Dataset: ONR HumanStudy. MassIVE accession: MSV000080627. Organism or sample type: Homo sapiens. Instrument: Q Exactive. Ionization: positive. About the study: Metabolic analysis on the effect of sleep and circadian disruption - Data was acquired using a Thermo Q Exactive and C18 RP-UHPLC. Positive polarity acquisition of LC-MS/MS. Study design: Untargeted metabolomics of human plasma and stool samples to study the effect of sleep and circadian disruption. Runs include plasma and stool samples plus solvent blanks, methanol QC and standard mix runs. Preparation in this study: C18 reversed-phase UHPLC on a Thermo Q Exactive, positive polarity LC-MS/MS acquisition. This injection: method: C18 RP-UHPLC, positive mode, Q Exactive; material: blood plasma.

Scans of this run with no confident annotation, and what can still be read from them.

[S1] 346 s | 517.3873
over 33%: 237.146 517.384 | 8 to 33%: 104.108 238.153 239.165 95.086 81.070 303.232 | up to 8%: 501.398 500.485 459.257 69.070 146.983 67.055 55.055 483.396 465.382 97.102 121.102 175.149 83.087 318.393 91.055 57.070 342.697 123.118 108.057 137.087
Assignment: Ion C30H54NaO5+, likely [M+Na]+ of C30H54O5; structure open. This scan alone may not settle the call.
Peak formulas, by exact mass: m/z 69.070 C5H9+; m/z 81.070 C6H9+; m/z 95.086 C7H11+; m/z 237.146 C12H22NaO3+; m/z 239.165 C14H23O3+; m/z 303.232 C20H31O2+; m/z 517.384 C30H54NaO5+ precursor

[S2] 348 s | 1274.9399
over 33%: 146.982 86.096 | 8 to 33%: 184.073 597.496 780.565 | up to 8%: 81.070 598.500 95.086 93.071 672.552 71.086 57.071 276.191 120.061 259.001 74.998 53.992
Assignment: Ion formula probably C70H132NO18+. Another ion of the same compound would help confirm this. Much of the strong signal is not assigned to this ion.

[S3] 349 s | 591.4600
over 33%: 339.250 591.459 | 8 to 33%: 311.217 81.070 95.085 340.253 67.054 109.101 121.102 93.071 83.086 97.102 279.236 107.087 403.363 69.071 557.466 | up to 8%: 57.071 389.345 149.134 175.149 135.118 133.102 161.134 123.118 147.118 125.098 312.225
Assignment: Ion formula probably C36H63O6+. This scan alone may not settle the call.

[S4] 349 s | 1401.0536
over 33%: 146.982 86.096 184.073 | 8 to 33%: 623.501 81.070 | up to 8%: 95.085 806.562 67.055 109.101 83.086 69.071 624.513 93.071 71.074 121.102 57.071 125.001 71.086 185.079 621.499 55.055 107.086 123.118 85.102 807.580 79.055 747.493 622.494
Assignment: Small ions: 95.085 C7H11+, 86.096 C5H12N+, 81.070 C6H9+, 67.055 C5H7+.

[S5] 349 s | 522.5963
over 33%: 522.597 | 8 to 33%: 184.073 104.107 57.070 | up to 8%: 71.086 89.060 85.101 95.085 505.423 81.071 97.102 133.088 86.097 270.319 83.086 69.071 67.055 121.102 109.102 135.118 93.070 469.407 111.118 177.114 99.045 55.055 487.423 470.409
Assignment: Small ions: 121.102 C9H13+, 111.118 C8H15+, 104.107 C5H14NO+, 99.045 C5H7O2+, 97.102 C7H13+, 95.085 C7H11+, 93.070 C7H9+, 89.060 C4H9O2+, 86.097 C5H12N+, 85.101 C6H13+, 83.086 C6H11+, 81.071 C6H9+, 71.086 C5H11+, 69.071 C5H9+, 67.055 C5H7+, 57.070 C4H9+, 55.055 C4H7+. Commonly read as 104.107 (choline), 89.060 (polyethylene glycol unit), though other structures fit.

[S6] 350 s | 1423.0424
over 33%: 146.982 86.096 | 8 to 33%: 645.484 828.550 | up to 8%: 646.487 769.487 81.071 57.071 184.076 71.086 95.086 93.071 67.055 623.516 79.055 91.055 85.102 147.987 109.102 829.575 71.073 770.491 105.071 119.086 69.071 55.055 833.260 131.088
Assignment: Small ions: 86.096 C5H12N+, 81.071 C6H9+, 57.071 C4H9+.

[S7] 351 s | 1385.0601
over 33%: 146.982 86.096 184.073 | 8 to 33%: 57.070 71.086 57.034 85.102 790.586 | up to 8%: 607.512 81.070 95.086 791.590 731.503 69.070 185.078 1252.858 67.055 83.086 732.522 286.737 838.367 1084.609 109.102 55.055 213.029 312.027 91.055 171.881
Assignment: Small ions: 86.096 C5H12N+, 85.102 C6H13+, 81.070 C6H9+, 71.086 C5H11+, 57.070 C4H9+, 57.034 C3H5O+.

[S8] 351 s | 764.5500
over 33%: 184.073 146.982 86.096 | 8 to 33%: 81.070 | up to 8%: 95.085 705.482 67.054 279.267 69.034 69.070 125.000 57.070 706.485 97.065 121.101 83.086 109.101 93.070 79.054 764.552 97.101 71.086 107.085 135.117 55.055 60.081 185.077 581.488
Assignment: Ion formula probably C42H80NNaO7P+.
Peak formulas, by exact mass: m/z 57.070 C4H9+; m/z 67.054 C5H7+; m/z 69.034 C4H5O+; m/z 69.070 C5H9+; m/z 81.070 C6H9+; m/z 86.096 C5H12N+; m/z 95.085 C7H11+; m/z 146.982 C2H5NaO4P+; m/z 705.482 C39H71NaO7P+ (C3H9N lost); m/z 764.552 C42H80NNaO7P+ precursor

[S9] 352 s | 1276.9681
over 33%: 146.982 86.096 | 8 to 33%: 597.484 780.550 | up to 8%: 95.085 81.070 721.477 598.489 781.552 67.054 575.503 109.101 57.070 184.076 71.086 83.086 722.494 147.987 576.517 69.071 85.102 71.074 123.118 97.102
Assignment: Small ions: 95.085 C7H11+, 86.096 C5H12N+, 81.070 C6H9+.

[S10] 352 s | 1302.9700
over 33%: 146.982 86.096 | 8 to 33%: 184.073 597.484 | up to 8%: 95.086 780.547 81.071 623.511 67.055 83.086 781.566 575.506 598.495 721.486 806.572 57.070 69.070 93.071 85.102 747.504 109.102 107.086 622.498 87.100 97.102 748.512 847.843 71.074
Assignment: The ion is C72H136NO18+. Another ion of the same compound would help confirm this. Much of the strong signal is not assigned to this ion.

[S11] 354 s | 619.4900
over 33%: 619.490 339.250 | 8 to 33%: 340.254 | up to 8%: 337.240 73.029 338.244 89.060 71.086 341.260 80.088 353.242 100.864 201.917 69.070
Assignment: Ion formula probably C36H68NaO6+.
Peak formulas, by exact mass: m/z 339.250 C18H36NaO4+; m/z 619.490 C36H68NaO6+ precursor

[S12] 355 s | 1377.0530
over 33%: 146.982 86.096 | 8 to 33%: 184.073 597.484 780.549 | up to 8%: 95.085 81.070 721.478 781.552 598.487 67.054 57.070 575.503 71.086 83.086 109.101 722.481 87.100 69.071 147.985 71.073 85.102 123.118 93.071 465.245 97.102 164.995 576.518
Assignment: Small ions: 95.085 C7H11+, 86.096 C5H12N+, 81.070 C6H9+.

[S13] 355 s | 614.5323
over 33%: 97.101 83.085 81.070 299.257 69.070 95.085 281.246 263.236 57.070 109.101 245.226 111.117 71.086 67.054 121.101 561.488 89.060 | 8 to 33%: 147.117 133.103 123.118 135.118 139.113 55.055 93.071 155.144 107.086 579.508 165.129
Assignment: Ion formula probably C36H72NO6+.
Peak formulas, by exact mass: m/z 55.055 C4H7+; m/z 57.070 C4H9+; m/z 67.054 C5H7+; m/z 69.070 C5H9+; m/z 71.086 C5H11+; m/z 81.070 C6H9+; m/z 83.085 C6H11+; m/z 93.071 C7H9+; m/z 95.085 C7H11+; m/z 97.101 C7H13+; m/z 107.086 C8H11+; m/z 109.101 C8H13+; m/z 111.117 C8H15+; m/z 121.101 C9H13+; m/z 147.117 C11H15+; m/z 245.226 C18H29+; m/z 263.236 C18H31O+; m/z 281.246 C18H33O2+; m/z 299.257 C18H35O3+; m/z 561.488 C36H65O4+ (2 H2O + NH3 lost)

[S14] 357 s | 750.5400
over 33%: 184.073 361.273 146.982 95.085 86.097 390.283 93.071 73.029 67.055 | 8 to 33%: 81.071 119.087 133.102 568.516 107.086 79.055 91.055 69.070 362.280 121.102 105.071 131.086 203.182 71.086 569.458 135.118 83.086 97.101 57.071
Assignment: Ion formula probably C43H77NO7P+. This scan alone may not settle the call.
Peak formulas, by exact mass: m/z 57.071 C4H9+; m/z 67.055 C5H7+; m/z 69.070 C5H9+; m/z 71.086 C5H11+; m/z 73.029 C3H5O2+; m/z 79.055 C6H7+; m/z 81.071 C6H9+; m/z 83.086 C6H11+; m/z 86.097 C5H12N+; m/z 91.055 C7H7+; m/z 93.071 C7H9+; m/z 95.085 C7H11+; m/z 97.101 C7H13+; m/z 105.071 C8H9+; m/z 107.086 C8H11+; m/z 131.086 C10H11+; m/z 184.073 C5H15NO4P+; m/z 361.273 C23H37O3+; m/z 362.280 C19H41NO3P+; m/z 569.458 C37H61O4+

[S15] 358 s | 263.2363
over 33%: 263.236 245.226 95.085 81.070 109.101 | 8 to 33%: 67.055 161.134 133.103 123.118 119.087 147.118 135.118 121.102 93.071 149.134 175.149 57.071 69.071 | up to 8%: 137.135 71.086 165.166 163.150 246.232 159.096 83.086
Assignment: The ion is C18H31O+.
Peak formulas, by exact mass: m/z 57.071 C4H9+; m/z 67.055 C5H7+; m/z 69.071 C5H9+; m/z 71.086 C5H11+; m/z 81.070 C6H9+; m/z 83.086 C6H11+; m/z 93.071 C7H9+; m/z 95.085 C7H11+; m/z 109.101 C8H13+; m/z 121.102 C9H13+; m/z 245.226 C18H29+ (H2O lost); m/z 263.236 C18H31O+ precursor

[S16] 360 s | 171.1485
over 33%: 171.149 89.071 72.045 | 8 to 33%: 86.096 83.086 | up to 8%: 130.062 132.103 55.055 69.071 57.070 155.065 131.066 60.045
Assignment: Ion C9H19N2O+, likely [M+H]+ of C9H18N2O; structure open.
Chance of each structure for C9H18N2O [M+H]+: 3-Cyclohexyl-1,1-dimethylurea, CN(C)C(=O)NC1CCCCC1 (0.30); something else (0.70)
Peak formulas, by exact mass: m/z 72.045 C3H6NO+ (C6H13N lost); m/z 83.086 C6H11+ (C3H8N2O lost); m/z 86.096 C5H12N+ (C4H7NO lost); m/z 89.071 C3H9N2O+ (C6H10 lost); m/z 171.149 C9H19N2O+ precursor

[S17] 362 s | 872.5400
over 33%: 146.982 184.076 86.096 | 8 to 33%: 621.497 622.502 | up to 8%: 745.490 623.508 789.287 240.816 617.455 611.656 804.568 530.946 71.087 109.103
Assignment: Ion formula probably C47H80NNaO10P+. Another ion of the same compound would help confirm this.
Peak formulas, by exact mass: m/z 86.096 C5H12N+; m/z 146.982 C2H5NaO4P+; m/z 184.076 C12H10NO+

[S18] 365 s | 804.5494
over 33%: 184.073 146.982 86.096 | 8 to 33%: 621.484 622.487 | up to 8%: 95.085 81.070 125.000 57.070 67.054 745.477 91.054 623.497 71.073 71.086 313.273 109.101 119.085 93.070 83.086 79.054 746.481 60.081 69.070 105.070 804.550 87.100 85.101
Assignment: Ion formula probably C44H80NNaO8P+.
Peak formulas, by exact mass: m/z 57.070 C4H9+; m/z 67.054 C5H7+; m/z 81.070 C6H9+; m/z 86.096 C5H12N+; m/z 91.054 C7H7+; m/z 95.085 C7H11+; m/z 146.982 C2H5NaO4P+; m/z 745.477 C41H71NaO8P+ (C3H9N lost); m/z 804.550 C44H80NNaO8P+ precursor

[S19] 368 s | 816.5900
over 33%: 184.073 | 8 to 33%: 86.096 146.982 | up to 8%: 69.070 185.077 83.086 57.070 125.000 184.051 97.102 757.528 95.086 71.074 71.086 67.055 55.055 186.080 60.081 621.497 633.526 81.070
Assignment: Ion formula probably C46H84NNaO7P+. Likely class: Glycerophospholipids.
Peak formulas, by exact mass: m/z 57.070 C4H9+; m/z 69.070 C5H9+; m/z 83.086 C6H11+; m/z 86.096 C5H12N+; m/z 146.982 C2H5NaO4P+
